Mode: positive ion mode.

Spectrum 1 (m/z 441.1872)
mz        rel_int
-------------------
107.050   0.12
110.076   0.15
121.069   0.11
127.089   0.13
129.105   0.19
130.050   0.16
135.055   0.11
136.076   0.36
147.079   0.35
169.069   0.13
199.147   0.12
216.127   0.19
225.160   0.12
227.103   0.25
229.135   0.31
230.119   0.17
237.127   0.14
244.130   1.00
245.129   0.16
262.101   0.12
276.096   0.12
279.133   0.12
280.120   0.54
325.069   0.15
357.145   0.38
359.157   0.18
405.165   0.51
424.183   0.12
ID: Precursor loses 2 H2O to 405.165, C6H10O5 to 279.133. Ion C20H29N2O9+, likely [M+H]+ of C20H28N2O9; structure open. Class: Carboxylic acids and derivatives. A better scan would help confirm this. Observed at 1.4 min.
Structure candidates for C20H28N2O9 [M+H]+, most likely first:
  O=C(CNC(Cc1ccc(O)cc1)C(=O)N1CCCC1C(=O)O)C(O)C(O)C(O)CO (in silico): 6%
  O=C(O)C1CCCN1C(=O)C(Cc1ccc(O)cc1)NCC1(O)OC(CO)C(O)C1O (in silico): 5%
  none of these: 89%

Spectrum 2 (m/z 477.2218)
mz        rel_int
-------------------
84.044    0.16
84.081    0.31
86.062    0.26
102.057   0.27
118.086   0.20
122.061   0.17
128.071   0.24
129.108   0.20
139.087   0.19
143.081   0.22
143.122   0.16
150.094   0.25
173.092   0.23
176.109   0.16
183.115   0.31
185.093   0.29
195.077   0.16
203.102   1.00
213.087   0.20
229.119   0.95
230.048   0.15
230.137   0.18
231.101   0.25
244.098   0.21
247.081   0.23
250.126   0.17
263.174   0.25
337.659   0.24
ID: Ion formula probably C19H33N4O10+. A better scan would help confirm this. Observed at 1.4 min.

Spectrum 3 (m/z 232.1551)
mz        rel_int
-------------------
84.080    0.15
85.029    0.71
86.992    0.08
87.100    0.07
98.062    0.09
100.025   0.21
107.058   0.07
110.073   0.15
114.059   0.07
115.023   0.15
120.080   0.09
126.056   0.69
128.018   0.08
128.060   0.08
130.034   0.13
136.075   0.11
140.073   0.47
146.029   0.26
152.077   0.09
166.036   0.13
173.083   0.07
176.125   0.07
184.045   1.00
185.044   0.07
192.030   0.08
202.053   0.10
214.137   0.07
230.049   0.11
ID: Ion formula probably C11H22NO4+. Some main peaks are unassigned, so the spectrum may be mixed. Observed at 1.4 min.

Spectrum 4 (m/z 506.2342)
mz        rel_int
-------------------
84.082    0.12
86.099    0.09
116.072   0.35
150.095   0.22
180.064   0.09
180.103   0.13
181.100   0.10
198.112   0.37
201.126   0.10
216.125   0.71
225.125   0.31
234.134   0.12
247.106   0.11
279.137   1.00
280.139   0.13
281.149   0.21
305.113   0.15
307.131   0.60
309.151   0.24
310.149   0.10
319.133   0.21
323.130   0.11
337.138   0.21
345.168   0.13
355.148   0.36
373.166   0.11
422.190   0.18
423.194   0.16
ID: Ion C21H36N3O11+, likely [M+H]+ of C21H35N3O11; structure open. Observed at 1.4 min.
Structure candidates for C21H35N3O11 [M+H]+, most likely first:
  CC(C)C(NCC(=O)C(O)C(O)C(O)CO)C(=O)NC(CCC(=O)O)C(=O)N1CCCC1C(=O)O (in silico): 13%
  none of these: 87%

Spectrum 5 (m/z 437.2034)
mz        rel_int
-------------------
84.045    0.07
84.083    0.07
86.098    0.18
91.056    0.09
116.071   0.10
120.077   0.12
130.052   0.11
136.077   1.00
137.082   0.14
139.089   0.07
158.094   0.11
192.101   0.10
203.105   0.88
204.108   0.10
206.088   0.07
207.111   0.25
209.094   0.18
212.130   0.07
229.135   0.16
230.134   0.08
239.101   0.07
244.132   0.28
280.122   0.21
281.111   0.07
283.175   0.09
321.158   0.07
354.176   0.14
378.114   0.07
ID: Ion formula probably C20H29N4O7+. Observed at 1.4 min.
Structure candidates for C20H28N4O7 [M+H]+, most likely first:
  CC(N)C(=O)NC(Cc1ccc(O)cc1)C(=O)N1CCCC1C(=O)NC(CO)C(=O)O (in silico): 6%
  CC(NC(=O)C(N)Cc1ccc(O)cc1)C(=O)NC(CO)C(=O)N1CCCC1C(=O)O (in silico): 4%
  none of these: 90%

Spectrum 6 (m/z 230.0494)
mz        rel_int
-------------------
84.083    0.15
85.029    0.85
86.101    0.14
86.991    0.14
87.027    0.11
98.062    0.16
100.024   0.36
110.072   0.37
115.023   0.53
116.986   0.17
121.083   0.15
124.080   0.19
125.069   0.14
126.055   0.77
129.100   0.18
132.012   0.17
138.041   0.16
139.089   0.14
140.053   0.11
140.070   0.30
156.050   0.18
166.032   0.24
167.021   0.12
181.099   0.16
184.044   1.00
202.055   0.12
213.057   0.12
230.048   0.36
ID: Precursor loses CO to 202.055, CH2O2 to 184.044, CH2O2 + H2O to 166.032, C2H2O3 to 156.050. Ion formula C9H12NO4S+; adduct and structure open. A better scan would help confirm this. Observed at 1.4 min.

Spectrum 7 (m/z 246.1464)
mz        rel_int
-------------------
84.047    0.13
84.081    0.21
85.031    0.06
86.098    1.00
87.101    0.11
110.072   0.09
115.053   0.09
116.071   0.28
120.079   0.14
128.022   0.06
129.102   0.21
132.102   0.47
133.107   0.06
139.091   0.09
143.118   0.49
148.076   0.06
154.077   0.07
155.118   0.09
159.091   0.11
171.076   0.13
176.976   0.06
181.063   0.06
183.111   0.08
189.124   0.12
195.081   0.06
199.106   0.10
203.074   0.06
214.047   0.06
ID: Ion C10H20N3O4+, likely [M+H]+ of C10H19N3O4; structure open. Class: Carboxylic acids and derivatives. A better scan would help confirm this. Observed at 1.4 min.
Structure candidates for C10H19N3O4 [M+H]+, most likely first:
  Gly-Gly-Leu, CC(C)CC(NC(=O)CNC(=O)CN)C(=O)O: 26%
  Gly-Gly-Ile, CCC(C)C(NC(=O)CNC(=O)CN)C(=O)O: 7%
  Gly-Leu-Gly, CC(C)CC(NC(=O)CN)C(=O)NCC(=O)O: 5%
  none of these: 62%

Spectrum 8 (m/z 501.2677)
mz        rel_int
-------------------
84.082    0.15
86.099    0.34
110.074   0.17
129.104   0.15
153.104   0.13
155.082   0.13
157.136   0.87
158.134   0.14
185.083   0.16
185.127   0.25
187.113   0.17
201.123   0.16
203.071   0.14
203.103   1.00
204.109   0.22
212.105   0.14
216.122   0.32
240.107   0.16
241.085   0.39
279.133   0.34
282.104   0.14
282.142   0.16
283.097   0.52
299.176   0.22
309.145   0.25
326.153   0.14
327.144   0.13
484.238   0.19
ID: Ion C21H37N6O8+, likely [M+H]+ of C21H36N6O8; structure open. A better scan would help confirm this. Observed at 1.4 min.
Structure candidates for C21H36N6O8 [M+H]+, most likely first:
  CC(C)CC(NC(=O)C(C)N)C(=O)NC(CC(N)=O)C(=O)N1CCCC1C(=O)NC(CO)C(=O)O (in silico): 6%
  CCC(C)C(NC(=O)C(C)N)C(=O)NC(CC(N)=O)C(=O)N1CCCC1C(=O)NC(CO)C(=O)O (in silico): 4%
  none of these: 90%

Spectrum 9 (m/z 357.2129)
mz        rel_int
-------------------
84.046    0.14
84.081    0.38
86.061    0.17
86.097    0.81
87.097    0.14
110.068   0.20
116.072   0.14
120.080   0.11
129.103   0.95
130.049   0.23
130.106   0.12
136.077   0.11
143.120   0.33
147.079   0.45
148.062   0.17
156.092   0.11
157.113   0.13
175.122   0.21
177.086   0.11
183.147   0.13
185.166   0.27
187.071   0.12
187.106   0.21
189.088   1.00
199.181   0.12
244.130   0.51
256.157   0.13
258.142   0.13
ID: [M+H]+ of C16H28N4O5; a weak lead is Ile-Pro-Gln, CCC(C)C(N)C(=O)N1CCCC1C(=O)NC(CCC(N)=O)C(=O)O or something close to it. A better scan would help confirm this. Observed at 1.5 min.
Structure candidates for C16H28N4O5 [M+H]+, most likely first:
  Ile-Pro-Gln, CCC(C)C(N)C(=O)N1CCCC1C(=O)NC(CCC(N)=O)C(=O)O: 31%
  Leu-Pro-Gln, CC(C)CC(N)C(=O)N1CCCC1C(=O)NC(CCC(N)=O)C(=O)O: 16%
  none of these: 53%

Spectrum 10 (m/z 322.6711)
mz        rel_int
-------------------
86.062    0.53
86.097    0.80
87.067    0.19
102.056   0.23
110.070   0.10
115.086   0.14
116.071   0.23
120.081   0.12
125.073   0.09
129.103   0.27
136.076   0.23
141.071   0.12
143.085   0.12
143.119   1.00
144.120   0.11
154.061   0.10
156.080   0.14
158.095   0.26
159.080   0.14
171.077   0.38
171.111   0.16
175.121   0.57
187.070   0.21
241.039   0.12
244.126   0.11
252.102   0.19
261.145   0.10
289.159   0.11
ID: By mass alone: 120.081 C8H10N+, 116.071 C5H10NO2+, 115.086 C5H11N2O+, 86.097 C5H12N+. Commonly read as 86.097 (leucine or isoleucine immonium), though other structures fit. Observed at 1.5 min.

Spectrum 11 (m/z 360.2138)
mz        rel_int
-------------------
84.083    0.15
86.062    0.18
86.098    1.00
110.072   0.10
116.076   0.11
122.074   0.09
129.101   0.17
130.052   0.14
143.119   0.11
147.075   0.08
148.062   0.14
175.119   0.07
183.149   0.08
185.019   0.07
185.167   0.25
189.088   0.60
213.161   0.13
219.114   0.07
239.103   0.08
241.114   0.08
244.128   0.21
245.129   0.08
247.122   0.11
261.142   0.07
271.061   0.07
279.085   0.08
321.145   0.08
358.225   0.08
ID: Ion formula probably C16H30N3O6+. Observed at 1.5 min.

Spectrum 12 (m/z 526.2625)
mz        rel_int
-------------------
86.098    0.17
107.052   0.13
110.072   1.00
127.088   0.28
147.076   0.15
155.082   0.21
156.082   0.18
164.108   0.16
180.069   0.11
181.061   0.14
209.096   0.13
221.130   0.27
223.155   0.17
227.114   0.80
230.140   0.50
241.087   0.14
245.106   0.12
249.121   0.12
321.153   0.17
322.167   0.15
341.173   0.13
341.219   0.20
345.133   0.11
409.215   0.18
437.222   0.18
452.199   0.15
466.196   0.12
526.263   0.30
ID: Ion C22H36N7O8+, likely [M+H]+ of C22H35N7O8; structure open. A better scan would help confirm this. Observed at 1.5 min.
Structure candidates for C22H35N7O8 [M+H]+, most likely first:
  CCC(C)C(NC(=O)CNC(=O)C(N)CCC(=O)O)C(=O)NC(Cc1cnc[nH]1)C(=O)NC(C)C(=O)O (in silico): 11%
  CC(C)CC(NC(=O)CNC(=O)C(N)CCC(=O)O)C(=O)NC(Cc1cnc[nH]1)C(=O)NC(C)C(=O)O: 6%
  none of these: 83%

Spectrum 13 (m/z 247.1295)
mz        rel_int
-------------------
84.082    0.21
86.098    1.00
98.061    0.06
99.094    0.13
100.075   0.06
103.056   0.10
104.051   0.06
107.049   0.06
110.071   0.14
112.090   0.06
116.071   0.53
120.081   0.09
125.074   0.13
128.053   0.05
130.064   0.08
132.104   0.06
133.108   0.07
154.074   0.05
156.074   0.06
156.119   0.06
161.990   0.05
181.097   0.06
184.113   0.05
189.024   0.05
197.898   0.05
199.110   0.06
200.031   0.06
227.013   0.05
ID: Ion formula C10H19N2O5+; adduct and structure open. A better scan would help confirm this. Some main peaks are unassigned, so the spectrum may be mixed. Observed at 1.5 min.

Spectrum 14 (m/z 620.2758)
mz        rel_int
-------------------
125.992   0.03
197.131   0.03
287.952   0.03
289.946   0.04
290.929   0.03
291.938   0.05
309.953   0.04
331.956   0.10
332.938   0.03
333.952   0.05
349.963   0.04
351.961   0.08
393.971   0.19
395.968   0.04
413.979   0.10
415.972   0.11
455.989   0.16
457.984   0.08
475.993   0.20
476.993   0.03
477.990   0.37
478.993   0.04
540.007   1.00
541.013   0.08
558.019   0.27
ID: Ion formula C25H42N5O13+; adduct and structure open. A better scan would help confirm this. Some main peaks are unassigned, so the spectrum may be mixed. Observed at 1.5 min.

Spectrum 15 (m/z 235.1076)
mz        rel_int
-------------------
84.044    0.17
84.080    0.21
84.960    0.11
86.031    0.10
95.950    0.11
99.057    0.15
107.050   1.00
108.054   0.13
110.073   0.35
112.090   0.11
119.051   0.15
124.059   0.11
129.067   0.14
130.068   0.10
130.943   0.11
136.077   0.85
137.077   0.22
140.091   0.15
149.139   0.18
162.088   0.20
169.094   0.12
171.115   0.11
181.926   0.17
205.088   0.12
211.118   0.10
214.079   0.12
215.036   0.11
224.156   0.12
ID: Ion formula C12H15N2O3+; adduct and structure open. Some main peaks are unassigned, so the spectrum may be mixed. Observed at 1.5 min.

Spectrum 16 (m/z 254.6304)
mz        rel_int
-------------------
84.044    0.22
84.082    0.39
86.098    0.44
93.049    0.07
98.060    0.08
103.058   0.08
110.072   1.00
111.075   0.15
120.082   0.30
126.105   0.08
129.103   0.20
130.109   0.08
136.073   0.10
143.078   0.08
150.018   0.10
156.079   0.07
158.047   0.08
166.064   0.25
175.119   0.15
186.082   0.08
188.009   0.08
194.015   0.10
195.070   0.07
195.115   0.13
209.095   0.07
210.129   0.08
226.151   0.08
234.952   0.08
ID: No annotation. Observed at 1.5 min.

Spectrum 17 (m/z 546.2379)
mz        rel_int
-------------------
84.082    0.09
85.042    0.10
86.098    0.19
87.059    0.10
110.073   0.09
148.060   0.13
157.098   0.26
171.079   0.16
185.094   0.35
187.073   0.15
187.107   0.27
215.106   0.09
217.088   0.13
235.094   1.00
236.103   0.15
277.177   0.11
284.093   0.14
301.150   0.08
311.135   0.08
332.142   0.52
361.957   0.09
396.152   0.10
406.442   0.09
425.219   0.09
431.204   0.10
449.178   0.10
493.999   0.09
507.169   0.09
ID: Ion formula probably C22H36N5O11+. A better scan would help confirm this. Observed at 1.6 min.

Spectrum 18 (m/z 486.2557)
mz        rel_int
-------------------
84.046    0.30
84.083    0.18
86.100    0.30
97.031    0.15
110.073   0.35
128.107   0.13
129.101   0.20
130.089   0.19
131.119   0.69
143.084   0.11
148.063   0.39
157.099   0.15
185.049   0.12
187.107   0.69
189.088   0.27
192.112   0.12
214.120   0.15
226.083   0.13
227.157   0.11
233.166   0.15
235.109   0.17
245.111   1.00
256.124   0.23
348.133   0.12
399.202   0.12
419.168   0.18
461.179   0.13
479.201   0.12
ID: Ion formula probably C21H36N5O8+. A better scan would help confirm this. Observed at 1.6 min.

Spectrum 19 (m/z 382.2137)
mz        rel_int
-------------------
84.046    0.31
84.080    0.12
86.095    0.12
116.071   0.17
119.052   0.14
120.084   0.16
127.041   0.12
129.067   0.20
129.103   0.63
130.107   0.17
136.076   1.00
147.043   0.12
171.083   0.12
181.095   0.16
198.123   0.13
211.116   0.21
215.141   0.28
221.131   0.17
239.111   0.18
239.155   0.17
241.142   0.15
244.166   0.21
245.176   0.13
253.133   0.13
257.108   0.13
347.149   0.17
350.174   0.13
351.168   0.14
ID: By mass alone: 136.076 C8H10NO+, 129.103 C6H13N2O+, 116.071 C5H10NO2+, 84.080 C5H10N+. Commonly read as 136.076 (tyrosine immonium), though other structures fit. Observed at 1.6 min.

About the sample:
Organism or sample type: Cutibacterium acnes
Mass spectrometer: maXis
Study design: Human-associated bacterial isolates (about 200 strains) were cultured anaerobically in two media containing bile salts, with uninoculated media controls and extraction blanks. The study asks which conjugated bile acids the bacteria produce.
This injection: strain: Propionibacterium acnes HL030PA1; medium: reinforced clostridial medium with bile salts; extract: methanol; material: bacterial culture; method: polar C18 reverse phase, positive ESI, maXis Q-ToF; time: 72 h anaerobic incubation
Data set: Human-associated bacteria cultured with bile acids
